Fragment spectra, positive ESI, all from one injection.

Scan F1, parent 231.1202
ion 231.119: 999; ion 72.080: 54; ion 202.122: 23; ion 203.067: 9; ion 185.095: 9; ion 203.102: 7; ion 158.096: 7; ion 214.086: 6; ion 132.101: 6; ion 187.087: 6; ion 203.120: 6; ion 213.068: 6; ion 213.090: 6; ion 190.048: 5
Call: Best ion formula, uncertain: C9H20NaO5+. This ion alone may not settle the call. Retention 140 s.

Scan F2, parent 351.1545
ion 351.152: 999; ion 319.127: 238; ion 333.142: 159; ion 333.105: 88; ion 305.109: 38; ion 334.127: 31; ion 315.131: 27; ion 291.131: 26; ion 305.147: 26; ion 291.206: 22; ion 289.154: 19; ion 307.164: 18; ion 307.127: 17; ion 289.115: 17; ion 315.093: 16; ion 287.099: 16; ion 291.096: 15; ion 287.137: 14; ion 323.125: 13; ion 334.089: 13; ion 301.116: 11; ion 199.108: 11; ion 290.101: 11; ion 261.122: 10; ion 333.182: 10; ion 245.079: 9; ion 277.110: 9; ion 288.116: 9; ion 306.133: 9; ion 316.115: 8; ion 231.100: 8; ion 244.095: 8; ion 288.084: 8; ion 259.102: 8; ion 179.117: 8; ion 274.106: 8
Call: Best ion formula, uncertain: C17H23N2O6+. Retention 145 s.
Assigned peaks: 351.152 precursor; 334.127 C17H20NO6+ (NH3 lost); 333.142 C17H21N2O5+ (H2O lost); 319.127 C16H19N2O5+ (CH4O lost); 307.164 C16H23N2O4+ (CO2 lost); 307.127 C15H19N2O5+ (C2H4O lost); 305.147 C16H21N2O4+ (CH2O2 lost); 301.116 C16H17N2O4+ (CH6O2 lost); 291.131 C15H19N2O4+ (C2H4O2 lost); 291.096 C14H15N2O5+ (C3H8O lost); 290.101 C15H16NO5+ (C2H7NO lost); 289.154 C16H21N2O3+ (CH2O3 lost); 287.137 C16H19N2O3+ (CH2O2 + H2O lost); 261.122 C14H17N2O3+ (C3H6O3 lost); 199.108 C9H15N2O3+

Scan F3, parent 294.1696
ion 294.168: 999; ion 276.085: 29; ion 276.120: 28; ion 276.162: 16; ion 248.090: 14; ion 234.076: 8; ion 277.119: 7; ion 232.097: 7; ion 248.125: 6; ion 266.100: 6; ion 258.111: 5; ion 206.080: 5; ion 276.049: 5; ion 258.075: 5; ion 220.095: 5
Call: Best ion formula, uncertain: C16H24NO4+. This ion alone may not settle the call. Retention 143 s.

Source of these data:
Source given for the study: environmental samples
Acquired on: LTQ Orbitrap Elite
Study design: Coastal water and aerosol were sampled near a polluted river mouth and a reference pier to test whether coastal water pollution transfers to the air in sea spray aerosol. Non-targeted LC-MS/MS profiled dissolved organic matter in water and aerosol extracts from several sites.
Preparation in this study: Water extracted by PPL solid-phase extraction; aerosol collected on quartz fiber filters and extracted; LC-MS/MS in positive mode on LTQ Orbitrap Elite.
Latitude and longitude as deposited: 32.58 N, 117.13 W
Setting: surf zone
Method: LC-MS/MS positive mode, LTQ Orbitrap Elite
Material: seawater or river water
Extract: PPL solid-phase extraction
Site: Imperial Beach
Data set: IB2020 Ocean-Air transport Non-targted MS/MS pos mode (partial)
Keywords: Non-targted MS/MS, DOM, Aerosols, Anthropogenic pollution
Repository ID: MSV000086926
